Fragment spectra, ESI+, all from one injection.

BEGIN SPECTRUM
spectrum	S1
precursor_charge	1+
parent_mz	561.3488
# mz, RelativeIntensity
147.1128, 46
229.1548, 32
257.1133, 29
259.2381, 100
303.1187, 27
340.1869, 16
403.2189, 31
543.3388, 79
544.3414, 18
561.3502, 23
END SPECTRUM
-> Precursor loses H2O to 543.3388. Ranked ion formulas (unconfirmed): C26H49N4O9+ (score 0.56, explains 88%). If right, neutral C26H48N4O9, [M+H]+. If C26H49N4O9+: assigned ions: 543.3388 C26H47N4O8+, 403.2189 C17H31N4O7+, 340.1869 C16H26N3O5+, 303.1187 C12H19N2O7+, 259.2381 C14H31N2O2+, 257.1133 C11H17N2O5+, 229.1548 C11H21N2O3+, 147.1128 C6H15N2O2+. It comes off at 4.5 min.

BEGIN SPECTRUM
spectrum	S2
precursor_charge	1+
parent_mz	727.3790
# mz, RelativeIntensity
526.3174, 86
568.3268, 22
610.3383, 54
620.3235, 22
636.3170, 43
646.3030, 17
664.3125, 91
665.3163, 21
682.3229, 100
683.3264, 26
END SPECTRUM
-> Precursor loses C2H7N to 682.3229, C3H9NO2 to 636.3170. It comes off at 7.0 min.

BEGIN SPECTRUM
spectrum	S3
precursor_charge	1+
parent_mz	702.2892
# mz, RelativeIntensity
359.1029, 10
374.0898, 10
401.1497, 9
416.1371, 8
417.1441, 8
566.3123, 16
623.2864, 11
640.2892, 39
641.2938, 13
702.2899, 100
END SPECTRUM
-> Not annotated. It comes off at 7.0 min.

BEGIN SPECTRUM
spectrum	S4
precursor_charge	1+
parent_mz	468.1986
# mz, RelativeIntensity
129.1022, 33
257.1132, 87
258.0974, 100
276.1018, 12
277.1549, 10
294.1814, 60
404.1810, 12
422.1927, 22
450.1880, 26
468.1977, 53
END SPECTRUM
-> Precursor loses H2O to 450.1880, CH2O2 to 422.1927. Ranked ion formulas (unconfirmed): C21H30N3O9+ (score 0.73, explains 95%). If right, neutral C21H29N3O9, [M+H]+. If C21H30N3O9+: main product ions: 450.1880 C21H28N3O8+, 422.1927 C20H28N3O7+, 404.1810 C20H26N3O6+, 294.1814 C15H24N3O3+, 277.1549 C15H21N2O3+, 276.1018 C18H14NO2+, 258.0974 C11H16NO6+, 257.1132 C11H17N2O5+, 129.1022 C6H13N2O+. It comes off at 2.3 min.

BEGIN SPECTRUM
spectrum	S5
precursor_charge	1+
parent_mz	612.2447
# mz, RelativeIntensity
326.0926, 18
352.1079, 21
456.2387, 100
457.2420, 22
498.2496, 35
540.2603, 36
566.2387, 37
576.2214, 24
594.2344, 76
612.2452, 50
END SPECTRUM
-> Precursor loses H2O to 594.2344, CH2O2 to 566.2387. It comes off at 4.8 min.

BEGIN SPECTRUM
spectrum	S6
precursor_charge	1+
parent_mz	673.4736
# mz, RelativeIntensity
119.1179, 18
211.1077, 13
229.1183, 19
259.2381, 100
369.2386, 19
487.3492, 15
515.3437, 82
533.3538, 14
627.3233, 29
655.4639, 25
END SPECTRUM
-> Precursor loses H2O to 655.4639. Low-mass fragments fit 119.1179 C5H15N2O+. Ranked ion formulas (unconfirmed): C34H65N4O9+ (score 0.39, explains 86%). It comes off at 7.2 min.

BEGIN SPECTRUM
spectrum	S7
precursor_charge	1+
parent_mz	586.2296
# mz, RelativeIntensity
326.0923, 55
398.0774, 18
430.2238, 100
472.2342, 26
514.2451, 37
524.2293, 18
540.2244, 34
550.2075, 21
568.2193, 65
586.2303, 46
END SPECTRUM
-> Precursor loses H2O to 568.2193, 2 H2O to 550.2075, CH2O2 to 540.2244. It comes off at 3.8 min.

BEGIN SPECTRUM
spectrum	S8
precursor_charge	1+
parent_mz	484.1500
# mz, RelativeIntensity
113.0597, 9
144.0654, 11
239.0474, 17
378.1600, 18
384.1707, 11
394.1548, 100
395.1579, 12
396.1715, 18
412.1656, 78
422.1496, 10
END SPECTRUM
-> Low-mass fragments fit 144.0654 C6H10NO3+, 113.0597 C6H9O2+. It comes off at 4.3 min.

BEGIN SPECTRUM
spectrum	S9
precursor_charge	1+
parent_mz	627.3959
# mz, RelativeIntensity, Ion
102.0914, 20, C5H12NO+
211.1078, 24, C10H15N2O3+
229.1912, 96, C12H25N2O2+
243.2068, 100, C13H27N2O2+
322.1765, 24, C16H24N3O4+
339.1908, 35, C17H27N2O5+
353.2072, 41, C18H29N2O5+
457.3021, 22, C22H41N4O6+
471.3182, 21, C23H43N4O6+
609.3858, 48, C31H53N4O8+ (H2O lost)
END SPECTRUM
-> Ion formula probably C31H55N4O9+. Estimated probability 0.54. It comes off at 6.0 min.

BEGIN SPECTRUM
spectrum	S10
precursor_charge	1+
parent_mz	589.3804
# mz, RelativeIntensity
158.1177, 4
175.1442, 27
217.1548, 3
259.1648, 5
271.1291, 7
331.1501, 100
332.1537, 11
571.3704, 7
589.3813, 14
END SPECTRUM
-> Ranked ion formulas (unconfirmed): C28H53N4O9+ (score 0.48, explains 90%). It comes off at 4.5 min.

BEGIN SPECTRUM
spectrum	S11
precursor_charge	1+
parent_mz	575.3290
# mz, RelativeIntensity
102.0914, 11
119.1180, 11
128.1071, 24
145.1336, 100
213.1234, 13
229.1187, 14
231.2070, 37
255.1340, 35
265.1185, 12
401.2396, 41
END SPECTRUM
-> Low-mass fragments fit 145.1336 C7H17N2O+, 128.1071 C7H14NO+, 119.1180 C5H15N2O+, 102.0914 C5H12NO+. Ranked ion formulas (unconfirmed): C26H47N4O10+ (score 0.17, explains 97%). It comes off at 3.8 min.

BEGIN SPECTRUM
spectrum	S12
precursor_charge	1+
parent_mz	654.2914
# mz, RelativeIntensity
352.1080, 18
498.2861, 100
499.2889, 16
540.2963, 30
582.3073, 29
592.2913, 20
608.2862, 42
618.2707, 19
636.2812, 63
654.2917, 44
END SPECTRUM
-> Precursor loses H2O to 636.2812, 2 H2O to 618.2707, CH2O2 to 608.2862. Ranked ion formulas (unconfirmed): C35H43F2N3O5P+ (score 0.50, explains 92%). It comes off at 6.1 min.

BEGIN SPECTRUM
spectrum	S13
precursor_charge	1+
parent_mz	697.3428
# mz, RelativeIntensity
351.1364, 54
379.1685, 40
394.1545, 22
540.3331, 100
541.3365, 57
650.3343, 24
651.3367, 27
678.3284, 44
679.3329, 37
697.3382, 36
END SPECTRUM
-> Precursor loses H2O to 679.3329, CH2O2 to 651.3367. It comes off at 6.5 min.

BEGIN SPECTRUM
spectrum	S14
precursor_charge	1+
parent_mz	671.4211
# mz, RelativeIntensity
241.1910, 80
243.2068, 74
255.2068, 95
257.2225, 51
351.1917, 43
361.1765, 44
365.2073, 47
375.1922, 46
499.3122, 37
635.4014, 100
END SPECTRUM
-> Precursor loses 2 H2O to 635.4014. It comes off at 6.4 min.

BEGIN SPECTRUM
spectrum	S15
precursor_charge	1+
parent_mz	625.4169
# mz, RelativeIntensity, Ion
123.0803, 8, C8H11O+
209.1648, 6, C12H21N2O+
322.1764, 21, C16H24N3O4+
340.1869, 19, C16H26N3O5+
487.3123, 12, C23H43N4O7+
495.3174, 11, C25H43N4O6+
499.3133, 8, C24H43N4O7+
513.3281, 100, C25H45N4O7+
514.3325, 13, 
625.4174, 40, C32H57N4O8+ precursor
END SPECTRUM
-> Ion formula probably C32H57N4O8+. Estimated probability 0.72. It comes off at 7.0 min.

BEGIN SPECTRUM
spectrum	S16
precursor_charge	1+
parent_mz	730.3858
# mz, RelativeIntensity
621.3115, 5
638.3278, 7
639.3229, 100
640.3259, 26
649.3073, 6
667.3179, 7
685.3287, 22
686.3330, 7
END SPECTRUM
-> Precursor loses C2H7N to 685.3287, C3H9NO2 to 639.3229. It comes off at 7.1 min.

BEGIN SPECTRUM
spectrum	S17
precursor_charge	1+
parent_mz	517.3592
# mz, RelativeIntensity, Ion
103.1230, 25, C5H15N2+
145.1336, 8, C7H17N2O+
243.2067, 20, C13H27N2O2+
257.2223, 9, C14H29N2O2+
259.1289, 100, C11H19N2O5+
259.2380, 59, C14H31N2O2+
260.1326, 8, 
499.3120, 18, 
499.3486, 41, C25H47N4O6+ (H2O lost)
517.3588, 30, C25H49N4O7+ precursor
END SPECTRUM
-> Ion formula probably C25H49N4O7+. Estimated probability 0.56. It comes off at 4.4 min.

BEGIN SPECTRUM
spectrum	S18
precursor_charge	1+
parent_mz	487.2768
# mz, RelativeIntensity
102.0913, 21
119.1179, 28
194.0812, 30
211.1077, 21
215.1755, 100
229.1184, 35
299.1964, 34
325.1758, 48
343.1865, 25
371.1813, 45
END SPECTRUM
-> Low-mass fragments fit 119.1179 C5H15N2O+, 102.0913 C5H12NO+. Ranked ion formulas (unconfirmed): C22H39N4O8+ (score 0.35, explains 100%). It comes off at 3.7 min.

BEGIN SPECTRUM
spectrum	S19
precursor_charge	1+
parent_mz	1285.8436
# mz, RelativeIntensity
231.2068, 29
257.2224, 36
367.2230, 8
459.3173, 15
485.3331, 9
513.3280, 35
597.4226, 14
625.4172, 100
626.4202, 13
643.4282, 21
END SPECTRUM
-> Ion formula probably C64H117N8O18+. This ion alone may not settle the call. Some main peaks are unassigned, so the spectrum may be mixed. It comes off at 6.5 min.

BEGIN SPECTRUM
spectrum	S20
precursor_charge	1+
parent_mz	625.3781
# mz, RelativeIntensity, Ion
211.1416, 4, 
281.2201, 6, 
295.1628, 6, 
365.2412, 7, 
367.1476, 100, C12H23N4O9+
368.1512, 13, 
395.2146, 5, C15H31N4O8+
437.2258, 90, C17H33N4O9+
438.2291, 13, 
625.3785, 32, C31H53N4O9+ precursor
END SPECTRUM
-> Ion formula probably C31H53N4O9+. This scan alone may not settle the call. Estimated probability 0.73. It comes off at 5.7 min.

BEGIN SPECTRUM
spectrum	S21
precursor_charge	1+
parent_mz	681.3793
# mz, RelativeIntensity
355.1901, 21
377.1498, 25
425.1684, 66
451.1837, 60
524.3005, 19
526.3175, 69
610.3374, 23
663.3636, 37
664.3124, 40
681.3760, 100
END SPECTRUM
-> Unknown. It comes off at 6.5 min.

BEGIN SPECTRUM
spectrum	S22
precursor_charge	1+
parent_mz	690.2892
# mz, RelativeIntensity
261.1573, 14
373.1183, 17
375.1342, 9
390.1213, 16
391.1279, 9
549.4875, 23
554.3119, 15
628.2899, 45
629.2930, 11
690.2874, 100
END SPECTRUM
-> Not annotated. It comes off at 6.6 min.

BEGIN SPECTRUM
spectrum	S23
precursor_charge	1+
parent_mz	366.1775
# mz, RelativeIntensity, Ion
111.0441, 14, C6H7O2+
120.0808, 3, 
136.0618, 100, C5H6N5+
137.0651, 3, 
202.0168, 3, 
366.1777, 15, C16H24N5O5+ precursor
END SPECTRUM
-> C16H24N5O5+; most likely C16H23N5O5 as [M+H]+. No structure assigned. Estimated probability 0.86. It comes off at 3.0 min.

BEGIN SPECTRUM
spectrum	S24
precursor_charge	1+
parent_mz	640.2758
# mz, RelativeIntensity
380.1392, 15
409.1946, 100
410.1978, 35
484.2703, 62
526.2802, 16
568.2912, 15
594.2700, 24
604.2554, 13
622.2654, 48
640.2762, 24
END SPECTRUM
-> Precursor loses H2O to 622.2654, 2 H2O to 604.2554, CH2O2 to 594.2700. It comes off at 5.8 min.

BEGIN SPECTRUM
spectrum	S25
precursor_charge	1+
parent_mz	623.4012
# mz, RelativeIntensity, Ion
111.0805, 27, C7H11O+
123.0804, 18, C8H11O+
209.1647, 19, C12H21N2O+
322.1761, 58, C16H24N3O4+
340.1866, 47, C16H26N3O5+
467.2868, 19, C23H39N4O6+
485.2971, 38, C23H41N4O7+
495.3184, 21, C25H43N4O6+
513.3281, 30, C25H45N4O7+
623.4018, 100, C32H55N4O8+ precursor
END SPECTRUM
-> Ion formula probably C32H55N4O8+. Estimated probability 0.56. It comes off at 6.8 min.

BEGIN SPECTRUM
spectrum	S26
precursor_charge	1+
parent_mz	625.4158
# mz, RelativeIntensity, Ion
213.1960, 94, C12H25N2O+
227.2118, 54, C13H27N2O+
241.2274, 100, C14H29N2O+
324.1915, 36, C16H26N3O4+
351.2278, 56, C19H31N2O4+
451.2911, 41, C23H39N4O5+
479.3232, 37, C25H43N4O5+
513.3287, 80, C25H45N4O7+
607.4070, 80, C32H55N4O7+ (H2O lost)
625.4169, 41, C32H57N4O8+ precursor
END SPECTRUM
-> C32H57N4O8+; most likely C32H56N4O8 as [M+H]+. No structure assigned. Estimated probability 0.84. It comes off at 6.5 min.

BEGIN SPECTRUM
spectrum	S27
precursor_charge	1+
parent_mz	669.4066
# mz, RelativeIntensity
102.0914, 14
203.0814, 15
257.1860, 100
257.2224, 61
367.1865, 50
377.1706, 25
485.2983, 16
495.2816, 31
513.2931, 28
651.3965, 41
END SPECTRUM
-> Precursor loses H2O to 651.3965. Ranked ion formulas (unconfirmed): C33H57N4O10+ (score 0.77, explains 90%). If right, neutral C33H56N4O10, [M+H]+. If C33H57N4O10+: fragments: 651.3965 C33H55N4O9+, 513.2931 C24H41N4O8+, 495.2816 C24H39N4O7+, 485.2983 C23H41N4O7+, 377.1706 C19H25N2O6+, 367.1865 C18H27N2O6+, 257.2224 C14H29N2O2+, 257.1860 C13H25N2O3+, 203.0814 C11H11N2O2+, 102.0914 C5H12NO+. It comes off at 6.0 min.

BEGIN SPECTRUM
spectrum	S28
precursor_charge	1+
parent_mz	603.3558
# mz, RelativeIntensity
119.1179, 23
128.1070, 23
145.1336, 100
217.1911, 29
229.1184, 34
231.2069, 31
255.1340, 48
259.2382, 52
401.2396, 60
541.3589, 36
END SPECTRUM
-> Low-mass fragments fit 145.1336 C7H17N2O+, 128.1070 C7H14NO+, 119.1179 C5H15N2O+. It comes off at 5.5 min.

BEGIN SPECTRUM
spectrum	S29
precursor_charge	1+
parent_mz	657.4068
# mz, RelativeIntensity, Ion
227.1755, 100, C12H23N2O2+
229.1915, 25, C12H25N2O2+
255.2065, 43, C14H27N2O2+
257.2225, 78, C14H29N2O2+
337.1758, 42, C17H25N2O5+
347.1602, 42, C18H23N2O5+
465.2719, 32, C23H37N4O6+
483.2830, 28, 
513.3279, 51, C25H45N4O7+
621.3866, 89, C32H53N4O8+ (2 H2O lost)
END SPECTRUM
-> Ion formula probably C32H57N4O10+. Estimated probability 0.56. It comes off at 6.0 min.

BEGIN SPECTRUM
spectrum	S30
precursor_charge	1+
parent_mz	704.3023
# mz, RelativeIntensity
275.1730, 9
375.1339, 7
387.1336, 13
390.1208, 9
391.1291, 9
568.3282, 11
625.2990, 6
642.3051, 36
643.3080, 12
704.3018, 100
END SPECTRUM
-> Ranked ion formulas (unconfirmed): C34H46N3O13+ (score 0.33, explains 100%). It comes off at 6.9 min.

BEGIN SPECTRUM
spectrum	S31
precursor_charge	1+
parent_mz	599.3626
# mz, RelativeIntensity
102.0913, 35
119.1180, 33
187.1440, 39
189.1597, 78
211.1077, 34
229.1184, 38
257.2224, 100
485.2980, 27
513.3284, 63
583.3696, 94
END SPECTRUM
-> Low-mass fragments fit 119.1180 C5H15N2O+, 102.0913 C5H12NO+. It comes off at 5.7 min.

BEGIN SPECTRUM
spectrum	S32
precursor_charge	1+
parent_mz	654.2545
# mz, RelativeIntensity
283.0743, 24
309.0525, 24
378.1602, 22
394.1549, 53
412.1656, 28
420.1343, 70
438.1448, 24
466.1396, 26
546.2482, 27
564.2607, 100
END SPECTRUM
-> No annotation. It comes off at 5.1 min.

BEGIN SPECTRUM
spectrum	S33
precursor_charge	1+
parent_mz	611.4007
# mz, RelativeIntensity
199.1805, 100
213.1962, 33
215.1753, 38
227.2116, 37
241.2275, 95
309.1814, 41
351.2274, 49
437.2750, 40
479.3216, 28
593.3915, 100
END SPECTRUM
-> Precursor loses H2O to 593.3915. Ranked ion formulas (unconfirmed): C31H55N4O8+ (score 0.69, explains 96%). If right, neutral C31H54N4O8, [M+H]+. If C31H55N4O8+: fragments: 593.3915 C31H53N4O7+, 479.3216 C25H43N4O5+, 437.2750 C22H37N4O5+, 351.2274 C19H31N2O4+, 309.1814 C16H25N2O4+, 241.2275 C14H29N2O+, 227.2116 C13H27N2O+, 215.1753 C11H23N2O2+, 213.1962 C12H25N2O+, 199.1805 C11H23N2O+. It comes off at 6.1 min.

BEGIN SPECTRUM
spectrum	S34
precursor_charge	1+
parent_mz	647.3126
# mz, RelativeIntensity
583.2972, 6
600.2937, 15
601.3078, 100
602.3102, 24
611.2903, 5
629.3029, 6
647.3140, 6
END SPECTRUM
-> Precursor loses CH2O2 to 601.3078. Ranked ion formulas (unconfirmed): C38H45F2N2O3S+ (score 0.50, explains 97%); C37H44FN2O7+ (score 0.50, explains 93%). It comes off at 6.3 min.

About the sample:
Organism: Pedobacter sp. CF074
Instrument: Q Exactive
Study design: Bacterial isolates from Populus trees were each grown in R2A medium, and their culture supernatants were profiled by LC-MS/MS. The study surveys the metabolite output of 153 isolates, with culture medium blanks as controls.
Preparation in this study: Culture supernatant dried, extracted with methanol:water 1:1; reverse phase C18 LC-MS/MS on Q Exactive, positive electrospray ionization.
Run details: extract: methanol-water (1:1); medium: R2A; method: C18 reverse phase, positive mode, Q Exactive; material: culture supernatant; strain: Pedobacter sp. CF074
Data set: Populus trees 153 microbial isolates
Accession: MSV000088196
